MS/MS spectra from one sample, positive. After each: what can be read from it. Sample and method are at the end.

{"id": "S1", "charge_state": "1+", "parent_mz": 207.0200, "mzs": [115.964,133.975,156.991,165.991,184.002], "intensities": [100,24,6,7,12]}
Likely inorganic or metal-containing ion. A better scan would help confirm this. Retention time: 9.8 min.

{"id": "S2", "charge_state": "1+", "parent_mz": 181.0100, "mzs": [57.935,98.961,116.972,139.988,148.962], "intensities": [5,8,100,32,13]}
Likely inorganic or metal-containing ion. Retention time: 9.5 min.

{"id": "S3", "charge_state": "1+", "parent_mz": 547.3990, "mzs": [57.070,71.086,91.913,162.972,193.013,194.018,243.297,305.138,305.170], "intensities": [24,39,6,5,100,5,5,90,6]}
C33H55O6+; most likely C33H54O6 as [M+H]+. No structure assigned. Retention time: 10.1 min.
Ranked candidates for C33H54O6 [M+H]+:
Tris(2-ethylhexyl)trimellitate, CCCCC(CC)COC(=O)c1ccc(C(=O)OCC(CC)CCCC)c(C(=O)OCC(CC)CCCC)c1 30%
tris(6-methylheptyl) benzene-1,2,4-tricarboxylate, CC(C)CCCCCOC(=O)c1ccc(C(=O)OCCCCCC(C)C)c(C(=O)OCCCCCC(C)C)c1 12%
trioctyl benzene-1,2,4-tricarboxylate, CCCCCCCCOC(=O)c1ccc(C(=O)OCCCCCCCC)c(C(=O)OCCCCCCCC)c1 11%
tris(2-ethylhexyl) benzene-1,2,3-tricarboxylate, CCCCC(CC)COC(=O)c1cccc(C(=O)OCC(CC)CCCC)c1C(=O)OCC(CC)CCCC 4%
tris(6-methylheptyl) benzene-1,2,3-tricarboxylate, CC(C)CCCCCOC(=O)c1cccc(C(=O)OCCCCCC(C)C)c1C(=O)OCCCCCC(C)C 4%
something else 39%
Assigned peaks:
57.070 C4H9+
71.086 C5H11+
193.013 C9H5O5+
305.138 C17H21O5+

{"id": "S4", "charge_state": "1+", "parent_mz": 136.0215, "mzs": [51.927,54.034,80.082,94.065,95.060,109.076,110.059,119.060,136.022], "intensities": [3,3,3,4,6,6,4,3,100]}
Tentative composition C7H6NS+. A better scan would help confirm this. Retention time: 9.5 min.

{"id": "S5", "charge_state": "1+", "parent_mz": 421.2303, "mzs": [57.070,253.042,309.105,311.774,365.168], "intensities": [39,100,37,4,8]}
Small ions: 57.070 C4H9+. Candidate ion formulas, none certain: C26H33N2OS+ (92% of fragment height). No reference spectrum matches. Retention time: 9.4 min.

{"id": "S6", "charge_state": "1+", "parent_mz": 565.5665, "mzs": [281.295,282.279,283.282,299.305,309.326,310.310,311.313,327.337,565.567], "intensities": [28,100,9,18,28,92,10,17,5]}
[M+H]+ of C36H72N2O2; probably N-[2-(hexadecanoylamino)ethyl]octadecanamide, CCCCCCCCCCCCCCCCCC(=O)NCCNC(=O)CCCCCCCCCCCCCCC or a near isomer. Retention time: 10.2 min.
Ranked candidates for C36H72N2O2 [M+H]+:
N-[2-(hexadecanoylamino)ethyl]octadecanamide, CCCCCCCCCCCCCCCCCC(=O)NCCNC(=O)CCCCCCCCCCCCCCC 73%
something else 27%
Assigned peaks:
281.295 C18H37N2+
282.279 C18H36NO+
299.305 C18H39N2O+
309.326 C20H41N2+
310.310 C20H40NO+
327.337 C20H43N2O+
565.567 C36H73N2O2+ precursor

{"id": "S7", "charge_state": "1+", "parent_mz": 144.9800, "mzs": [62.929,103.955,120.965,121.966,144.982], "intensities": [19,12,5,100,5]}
Likely inorganic or metal-containing ion. A better scan would help confirm this. Retention time: 9.7 min.

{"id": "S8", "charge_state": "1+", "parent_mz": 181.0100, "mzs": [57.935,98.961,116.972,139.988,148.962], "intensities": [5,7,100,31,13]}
Likely inorganic or metal-containing ion. Retention time: 10.0 min.

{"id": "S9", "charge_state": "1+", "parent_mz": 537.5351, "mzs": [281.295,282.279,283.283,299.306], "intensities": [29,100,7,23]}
[M+H]+ of C34H68N2O2; a weak lead is N-[2-(hexadecanoylamino)ethyl]hexadecanamide, CCCCCCCCCCCCCCCC(=O)NCCNC(=O)CCCCCCCCCCCCCCC or something close to it. Retention time: 9.8 min.
Ranked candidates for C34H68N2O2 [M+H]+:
N-[2-(hexadecanoylamino)ethyl]hexadecanamide, CCCCCCCCCCCCCCCC(=O)NCCNC(=O)CCCCCCCCCCCCCCC 68%
something else 32%
Assigned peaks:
281.295 C18H37N2+
282.279 C18H36NO+
299.306 C18H39N2O+

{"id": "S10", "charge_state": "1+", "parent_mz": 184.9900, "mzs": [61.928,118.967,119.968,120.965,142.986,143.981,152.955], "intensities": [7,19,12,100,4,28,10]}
Likely inorganic or metal-containing ion. Retention time: 9.9 min.

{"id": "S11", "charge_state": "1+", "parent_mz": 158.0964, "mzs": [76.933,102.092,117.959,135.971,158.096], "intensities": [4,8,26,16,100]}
Likely inorganic or metal-containing ion. A better scan would help confirm this. Retention time: 9.5 min.

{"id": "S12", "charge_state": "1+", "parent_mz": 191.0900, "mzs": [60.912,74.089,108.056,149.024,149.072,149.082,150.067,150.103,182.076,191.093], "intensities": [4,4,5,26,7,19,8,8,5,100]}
Small ions: 149.082 C7H9N4+, 108.056 C5H6N3+. Formula: undetermined. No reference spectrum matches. Retention time: 9.5 min.

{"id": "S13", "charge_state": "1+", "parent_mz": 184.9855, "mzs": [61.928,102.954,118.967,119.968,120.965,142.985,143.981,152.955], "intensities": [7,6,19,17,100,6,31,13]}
Likely inorganic or metal-containing ion. Retention time: 9.7 min.

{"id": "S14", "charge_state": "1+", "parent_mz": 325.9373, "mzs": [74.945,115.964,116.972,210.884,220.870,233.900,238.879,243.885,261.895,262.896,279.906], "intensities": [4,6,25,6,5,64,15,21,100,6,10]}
Likely inorganic or metal-containing ion. Retention time: 9.5 min.

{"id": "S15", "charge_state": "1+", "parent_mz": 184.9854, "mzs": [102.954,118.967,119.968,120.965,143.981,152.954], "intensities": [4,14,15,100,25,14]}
Likely inorganic or metal-containing ion. Retention time: 10.0 min.

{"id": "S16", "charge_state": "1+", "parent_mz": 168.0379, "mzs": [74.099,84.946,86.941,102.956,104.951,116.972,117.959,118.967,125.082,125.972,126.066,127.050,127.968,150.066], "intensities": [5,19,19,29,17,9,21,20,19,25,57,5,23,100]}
Likely inorganic or metal-containing ion. A better scan would help confirm this. Retention time: 9.6 min.

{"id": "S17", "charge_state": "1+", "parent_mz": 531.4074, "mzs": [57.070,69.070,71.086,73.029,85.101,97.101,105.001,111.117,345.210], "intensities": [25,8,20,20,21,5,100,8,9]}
[M+H]+ of C30H58O5S; probably CCCCCCCCCCCCOC(=O)CCSCCC(=O)OCCCCCCC(O)CCCCC or a near isomer. Class: Carboxylic acids and derivatives. Retention time: 9.7 min.
Ranked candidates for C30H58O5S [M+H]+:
Didodecyl 3,3'-sulphinylbispropionate, CCCCCCCCCCCCOC(=O)CC[S+]([O-])CCC(=O)OCCCCCCCCCCCC 30%
CCCCCCCCCCCCOC(=O)CCSCCC(=O)OCCCCCCC(O)CCCCC 5%
CCCCCCCCCCCCOC(=O)CCSCC(O)C(=O)OCCCCCCCCCCCC 4%
CC(C)CCCCCCCCCOC(=O)CC[S+]([O-])CCC(=O)OCCCCCCCCCC(C)C (in silico) 3%
CCCCCCCCCCCCOC(=O)CCSCCC(=O)OCCCCCCCCCCCCO (in silico) 3%
something else 55%
Assigned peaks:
57.070 C4H9+
69.070 C5H9+
71.086 C5H11+
73.029 C3H5O2+
85.101 C6H13+
97.101 C7H13+
105.001 C3H5O2S+
111.117 C8H15+
345.210 C18H33O4S+

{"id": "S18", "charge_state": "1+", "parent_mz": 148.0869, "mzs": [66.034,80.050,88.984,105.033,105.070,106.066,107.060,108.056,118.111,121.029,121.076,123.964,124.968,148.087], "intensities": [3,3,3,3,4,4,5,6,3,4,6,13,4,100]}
Composition C8H10N3+; not identified further. Retention time: 9.5 min.

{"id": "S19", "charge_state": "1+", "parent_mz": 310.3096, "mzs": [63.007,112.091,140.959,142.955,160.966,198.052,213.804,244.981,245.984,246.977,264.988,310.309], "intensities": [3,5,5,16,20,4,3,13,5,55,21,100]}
Composition C20H40NO+; not identified further. Possibly formed in the source. Some main peaks are unassigned, so the spectrum may be mixed. Retention time: 10.0 min.

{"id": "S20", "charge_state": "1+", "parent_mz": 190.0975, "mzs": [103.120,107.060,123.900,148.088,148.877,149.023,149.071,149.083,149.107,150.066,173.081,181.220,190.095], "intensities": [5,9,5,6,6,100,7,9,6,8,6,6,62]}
Small ions: 107.060 C6H7N2+. Formula: undetermined. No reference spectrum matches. Retention time: 9.5 min.

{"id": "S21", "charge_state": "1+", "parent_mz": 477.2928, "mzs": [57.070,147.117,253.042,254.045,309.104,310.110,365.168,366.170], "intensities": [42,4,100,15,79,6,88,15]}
Tentative composition C28H43FO3P+. Retention time: 9.5 min.
Ranked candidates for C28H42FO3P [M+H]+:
CC(C)(C)c1ccc(OP(=O)(F)Oc2ccc(C(C)(C)C)cc2C(C)(C)C)c(C(C)(C)C)c1 49%
something else 51%
Assigned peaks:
57.070 C4H9+
253.042 C12H11FO3P+
309.104 C16H19FO3P+
365.168 C20H27FO3P+

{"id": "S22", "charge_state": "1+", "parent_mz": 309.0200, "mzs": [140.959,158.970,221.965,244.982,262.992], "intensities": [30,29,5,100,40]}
Likely inorganic or metal-containing ion. Retention time: 10.2 min.

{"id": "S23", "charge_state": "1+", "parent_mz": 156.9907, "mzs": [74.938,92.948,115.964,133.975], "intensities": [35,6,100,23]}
Likely inorganic or metal-containing ion. Retention time: 9.6 min.

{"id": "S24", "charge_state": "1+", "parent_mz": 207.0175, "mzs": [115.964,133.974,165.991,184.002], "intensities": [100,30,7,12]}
Likely inorganic or metal-containing ion. Retention time: 10.2 min.

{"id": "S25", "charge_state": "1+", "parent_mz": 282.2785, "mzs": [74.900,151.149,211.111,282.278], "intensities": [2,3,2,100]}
Tentative composition C18H36NO+. A better scan would help confirm this. Retention time: 10.1 min.

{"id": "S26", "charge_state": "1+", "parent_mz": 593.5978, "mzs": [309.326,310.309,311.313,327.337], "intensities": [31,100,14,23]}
[M+H]+ of C38H76N2O2; probably CCCCCCCCCCCCCCCCCC(=O)NCCNC(=O)CCCCCCCCCCCCCCCCC or a near isomer. Retention time: 9.8 min.
Ranked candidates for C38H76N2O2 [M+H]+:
CCCCCCCCCCCCCCCCCC(=O)NCCNC(=O)CCCCCCCCCCCCCCCCC 75%
something else 25%
Assigned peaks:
309.326 C20H41N2+
310.309 C20H40NO+
327.337 C20H43N2O+

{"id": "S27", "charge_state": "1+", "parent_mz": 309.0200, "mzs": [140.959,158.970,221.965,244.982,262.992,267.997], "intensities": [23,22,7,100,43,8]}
Likely inorganic or metal-containing ion. Retention time: 9.8 min.

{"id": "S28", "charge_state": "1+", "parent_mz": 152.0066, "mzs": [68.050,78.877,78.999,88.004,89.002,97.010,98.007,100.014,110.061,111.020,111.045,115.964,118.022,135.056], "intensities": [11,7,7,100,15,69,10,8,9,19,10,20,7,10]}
Formula: undetermined. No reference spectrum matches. Retention time: 9.9 min.

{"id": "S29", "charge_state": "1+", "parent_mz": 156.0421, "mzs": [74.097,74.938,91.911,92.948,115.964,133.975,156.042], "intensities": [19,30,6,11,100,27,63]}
Likely inorganic or metal-containing ion. Retention time: 9.6 min.

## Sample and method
Organism or sample type: Rattus
Mass spectrometer: Q Exactive
Preparation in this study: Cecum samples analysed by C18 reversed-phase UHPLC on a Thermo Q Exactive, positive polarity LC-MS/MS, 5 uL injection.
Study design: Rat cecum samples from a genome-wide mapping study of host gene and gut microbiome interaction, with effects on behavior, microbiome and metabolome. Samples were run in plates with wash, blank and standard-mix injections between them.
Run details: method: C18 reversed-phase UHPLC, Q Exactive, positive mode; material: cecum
Project: SEED - Rat Cecum
